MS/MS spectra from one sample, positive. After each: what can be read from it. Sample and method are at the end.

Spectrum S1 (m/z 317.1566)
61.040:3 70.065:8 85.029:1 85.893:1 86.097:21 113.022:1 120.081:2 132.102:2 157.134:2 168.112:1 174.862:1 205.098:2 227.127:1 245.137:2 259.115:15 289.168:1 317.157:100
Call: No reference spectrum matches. Candidate ion formulas, none certain: C11H21N6O5+, score 0.22. Small ions: 168.112 C8H14N3O+, 120.081 C8H10N+, 86.097 C5H12N+, 85.029 C4H5O2+, 70.065 C4H8N+. Possible markers: 86.097 (leucine or isoleucine immonium), 70.065 (proline immonium). Observed at 160 s.

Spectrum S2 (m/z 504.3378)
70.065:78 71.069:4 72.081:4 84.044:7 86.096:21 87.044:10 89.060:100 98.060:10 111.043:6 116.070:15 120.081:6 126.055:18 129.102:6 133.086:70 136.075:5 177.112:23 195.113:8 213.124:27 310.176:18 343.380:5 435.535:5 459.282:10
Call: Best ion formula, uncertain: C22H50NO11+. (p = 0.70). Observed at 165 s.
Peaks:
87.044 C4H7O2+
89.060 C4H9O2+
111.043 C6H7O2+
133.086 C6H13O3+
177.112 C8H17O4+

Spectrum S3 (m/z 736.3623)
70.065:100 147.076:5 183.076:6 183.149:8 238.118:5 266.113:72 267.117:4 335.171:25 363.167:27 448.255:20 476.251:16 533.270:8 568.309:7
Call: Likely formula C32H49N9O11 ([M+H]+, ion C32H50N9O11+). (p = 0.83). Observed at 150 s.
Peaks:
70.065 C4H8N+
147.076 C5H11N2O3+
183.076 C8H11N2O3+
183.149 C10H19N2O+
238.118 C11H16N3O3+
266.113 C12H16N3O4+

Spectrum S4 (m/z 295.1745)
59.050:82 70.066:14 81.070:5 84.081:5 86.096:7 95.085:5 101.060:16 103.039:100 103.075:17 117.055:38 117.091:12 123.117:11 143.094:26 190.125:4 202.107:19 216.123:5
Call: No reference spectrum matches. No confident formula. Small ions: 123.117 C9H15+, 117.091 C6H13O2+, 117.055 C5H9O3+, 103.039 C4H7O3+, 101.060 C5H9O2+, 86.096 C5H12N+, 81.070 C6H9+, 70.066 C4H8N+, 59.050 C3H7O+. Observed at 168 s.

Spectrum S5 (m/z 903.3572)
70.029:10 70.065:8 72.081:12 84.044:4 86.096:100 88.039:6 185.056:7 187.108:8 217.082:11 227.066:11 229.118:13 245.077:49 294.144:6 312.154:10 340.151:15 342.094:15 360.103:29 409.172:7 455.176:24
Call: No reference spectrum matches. No confident formula. Small ions: 88.039 C3H6NO2+, 86.096 C5H12N+, 72.081 C4H10N+, 70.065 C4H8N+, 70.029 C3H4NO+. Possible markers: 86.096 (leucine or isoleucine immonium). Observed at 158 s.

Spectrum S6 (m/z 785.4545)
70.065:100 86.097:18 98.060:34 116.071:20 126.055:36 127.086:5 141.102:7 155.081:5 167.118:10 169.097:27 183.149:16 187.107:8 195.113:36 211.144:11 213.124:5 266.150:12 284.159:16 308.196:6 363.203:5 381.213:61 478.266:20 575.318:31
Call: Likely formula C39H60N8O9 ([M+H]+, ion C39H61N8O9+). Likely class: Polypeptides. (p = 0.76). Observed at 158 s.
Peaks:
70.065 C4H8N+
86.097 C5H12N+
98.060 C5H8NO+
116.071 C5H10NO2+
126.055 C6H8NO2+
127.086 C6H11N2O+
141.102 C7H13N2O+
155.081 C7H11N2O2+
167.118 C9H15N2O+
169.097 C8H13N2O2+
183.149 C10H19N2O+
187.107 C8H15N2O3+
195.113 C10H15N2O2+
211.144 C11H19N2O2+
213.124 C10H17N2O3+
266.150 C13H20N3O3+
308.196 C16H26N3O3+
478.266 C23H36N5O6+
575.318 C28H43N6O7+

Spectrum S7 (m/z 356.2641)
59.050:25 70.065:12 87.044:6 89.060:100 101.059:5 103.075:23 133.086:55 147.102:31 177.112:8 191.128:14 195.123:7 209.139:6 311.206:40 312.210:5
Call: Best ion formula, uncertain: C16H38NO7+. (p = 0.70). Observed at 156 s.
Peaks:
59.050 C3H7O+
87.044 C4H7O2+
89.060 C4H9O2+
101.059 C5H9O2+
103.075 C5H11O2+
133.086 C6H13O3+
147.102 C7H15O3+
177.112 C8H17O4+
191.128 C9H19O4+
195.123 C8H19O5+
209.139 C9H21O5+
311.206 C14H31O7+ (loss of C2H7N)

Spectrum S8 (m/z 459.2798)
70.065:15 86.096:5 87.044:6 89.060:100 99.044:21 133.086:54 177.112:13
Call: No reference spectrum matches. No confident formula. Small ions: 133.086 C6H13O3+, 99.044 C5H7O2+, 89.060 C4H9O2+, 87.044 C4H7O2+, 86.096 C5H12N+, 70.065 C4H8N+. Possible markers: 133.086 (polyethylene glycol unit), 89.060 (polyethylene glycol unit). Observed at 165 s.

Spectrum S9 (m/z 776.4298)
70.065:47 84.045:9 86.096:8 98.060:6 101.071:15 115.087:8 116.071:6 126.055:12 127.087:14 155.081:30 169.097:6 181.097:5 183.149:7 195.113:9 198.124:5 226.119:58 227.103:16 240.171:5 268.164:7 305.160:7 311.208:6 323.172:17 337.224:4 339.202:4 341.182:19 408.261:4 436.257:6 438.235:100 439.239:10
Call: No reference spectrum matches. No confident formula. Small ions: 169.097 C8H13N2O2+, 155.081 C7H11N2O2+, 127.087 C6H11N2O+, 126.055 C6H8NO2+, 116.071 C5H10NO2+, 115.087 C5H11N2O+, 101.071 C4H9N2O+, 98.060 C5H8NO+, 86.096 C5H12N+, 84.045 C4H6NO+, 70.065 C4H8N+. Possible markers: 70.065 (proline immonium). Observed at 163 s.

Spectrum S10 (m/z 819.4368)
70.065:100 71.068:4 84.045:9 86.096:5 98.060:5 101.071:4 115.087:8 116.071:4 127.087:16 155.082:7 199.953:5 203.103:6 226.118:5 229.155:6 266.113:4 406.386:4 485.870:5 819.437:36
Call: Likely formula C40H60N8O9 ([M+Na]+, ion C40H60N8NaO9+). This ion alone may not settle the call. (p = 0.76). Observed at 152 s.
Peaks:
70.065 C4H8N+
84.045 C4H6NO+
86.096 C5H12N+
98.060 C5H8NO+
101.071 C4H9N2O+
115.087 C5H11N2O+
116.071 C5H10NO2+
127.087 C6H11N2O+
155.082 C7H11N2O2+
203.103 C8H15N2O4+
226.118 C10H16N3O3+
406.386 C19H48N7O2+
819.437 C40H60N8NaO9+ precursor

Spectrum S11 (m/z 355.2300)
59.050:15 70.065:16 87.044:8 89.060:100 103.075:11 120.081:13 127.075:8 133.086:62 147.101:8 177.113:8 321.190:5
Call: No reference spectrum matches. No confident formula. Small ions: 147.101 C7H15O3+, 133.086 C6H13O3+, 127.075 C7H11O2+, 120.081 C8H10N+, 103.075 C5H11O2+, 89.060 C4H9O2+, 87.044 C4H7O2+, 70.065 C4H8N+, 59.050 C3H7O+. Possible markers: 133.086 (polyethylene glycol unit), 89.060 (polyethylene glycol unit), 70.065 (proline immonium). Observed at 169 s.

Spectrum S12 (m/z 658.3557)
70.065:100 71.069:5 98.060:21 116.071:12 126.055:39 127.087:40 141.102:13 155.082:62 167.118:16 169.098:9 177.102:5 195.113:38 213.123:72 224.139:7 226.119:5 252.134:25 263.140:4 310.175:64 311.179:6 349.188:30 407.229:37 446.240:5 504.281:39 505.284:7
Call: Likely formula C32H47N7O8 ([M+H]+, ion C32H48N7O8+). (p = 0.86). Observed at 164 s.
Chance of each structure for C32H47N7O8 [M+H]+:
NCC(=O)N1CCCC1C(=O)N1CCCC1C(=O)N1CCCC1C(=O)N1CCCC1C(=O)N1CCCC1C(=O)N1CCCC1C(=O)O (in silico) (0.20)
not listed (0.80)
Peaks:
70.065 C4H8N+
98.060 C5H8NO+
116.071 C5H10NO2+
126.055 C6H8NO2+
127.087 C6H11N2O+
141.102 C7H13N2O+
155.082 C7H11N2O2+
167.118 C9H15N2O+
169.098 C8H13N2O2+
177.102 C10H13N2O+
195.113 C10H15N2O2+
213.123 C10H17N2O3+
224.139 C11H18N3O2+
226.119 C10H16N3O3+
252.134 C12H18N3O3+
263.140 C14H19N2O3+
310.175 C15H24N3O4+
349.188 C17H25N4O4+
407.229 C20H31N4O5+
446.240 C22H32N5O5+
504.281 C25H38N5O6+

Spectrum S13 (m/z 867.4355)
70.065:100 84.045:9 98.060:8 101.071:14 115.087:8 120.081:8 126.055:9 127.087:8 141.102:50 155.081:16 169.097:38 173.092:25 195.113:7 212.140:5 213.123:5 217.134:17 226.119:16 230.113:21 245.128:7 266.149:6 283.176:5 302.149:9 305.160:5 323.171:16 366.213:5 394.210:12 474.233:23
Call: Likely formula C41H58N10O11 ([M+H]+, ion C41H59N10O11+). Likely class: Polypeptides. (p = 0.85). Observed at 166 s.
Peaks:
70.065 C4H8N+
84.045 C4H6NO+
98.060 C5H8NO+
101.071 C4H9N2O+
115.087 C5H11N2O+
120.081 C8H10N+
126.055 C6H8NO2+
127.087 C6H11N2O+
141.102 C7H13N2O+
155.081 C7H11N2O2+
169.097 C8H13N2O2+
173.092 C7H13N2O3+
195.113 C10H15N2O2+
212.140 C10H18N3O2+
213.123 C10H17N2O3+
217.134 C13H17N2O+
226.119 C10H16N3O3+
230.113 C9H16N3O4+
245.128 C14H17N2O2+
266.149 C13H20N3O3+
302.149 C16H20N3O3+

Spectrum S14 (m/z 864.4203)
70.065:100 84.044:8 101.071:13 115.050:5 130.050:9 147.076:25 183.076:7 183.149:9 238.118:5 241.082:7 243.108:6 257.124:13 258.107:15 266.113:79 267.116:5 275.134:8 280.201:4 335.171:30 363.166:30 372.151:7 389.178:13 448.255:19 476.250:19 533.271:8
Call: Best ion formula, uncertain: C37H58N11O13+. (p = 0.60). Observed at 148 s.
Peaks:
70.065 C4H8N+
84.044 C4H6NO+
101.071 C4H9N2O+
115.050 C4H7N2O2+
130.050 C5H8NO3+
147.076 C5H11N2O3+
183.076 C8H11N2O3+
183.149 C10H19N2O+
238.118 C11H16N3O3+
241.082 C10H13N2O5+
258.107 C10H16N3O5+
266.113 C12H16N3O4+
275.134 C10H19N4O5+

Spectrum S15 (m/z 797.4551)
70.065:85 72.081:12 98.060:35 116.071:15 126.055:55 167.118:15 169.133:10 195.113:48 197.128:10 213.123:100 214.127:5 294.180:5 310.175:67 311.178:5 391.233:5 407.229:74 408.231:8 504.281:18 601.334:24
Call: Likely formula C40H60N8O9 ([M+H]+, ion C40H61N8O9+). (p = 0.83). Observed at 148 s.
Peaks:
70.065 C4H8N+
72.081 C4H10N+
98.060 C5H8NO+
116.071 C5H10NO2+
126.055 C6H8NO2+
167.118 C9H15N2O+
169.133 C9H17N2O+
195.113 C10H15N2O2+
197.128 C10H17N2O2+
213.123 C10H17N2O3+
294.180 C15H24N3O3+
310.175 C15H24N3O4+
504.281 C25H38N5O6+

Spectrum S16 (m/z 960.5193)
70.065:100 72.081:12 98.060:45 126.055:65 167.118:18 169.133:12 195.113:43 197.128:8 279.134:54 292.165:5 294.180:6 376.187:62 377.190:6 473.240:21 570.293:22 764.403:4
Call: Best ion formula, uncertain: C49H70N9O11+. (p = 0.58). Observed at 169 s.
Peaks:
70.065 C4H8N+
72.081 C4H10N+
98.060 C5H8NO+
126.055 C6H8NO2+
167.118 C9H15N2O+
169.133 C9H17N2O+
195.113 C10H15N2O2+
197.128 C10H17N2O2+
279.134 C14H19N2O4+
292.165 C15H22N3O3+
294.180 C15H24N3O3+

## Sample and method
Source: Homo sapiens
Mass spectrometer: Q Exactive
Study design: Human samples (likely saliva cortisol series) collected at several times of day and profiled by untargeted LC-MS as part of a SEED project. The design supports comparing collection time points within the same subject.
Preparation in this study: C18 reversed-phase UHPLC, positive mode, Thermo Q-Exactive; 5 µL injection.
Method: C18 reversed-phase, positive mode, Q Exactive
Time: 12:00
Data set: SEED - - part 1 Jan 2018
Repository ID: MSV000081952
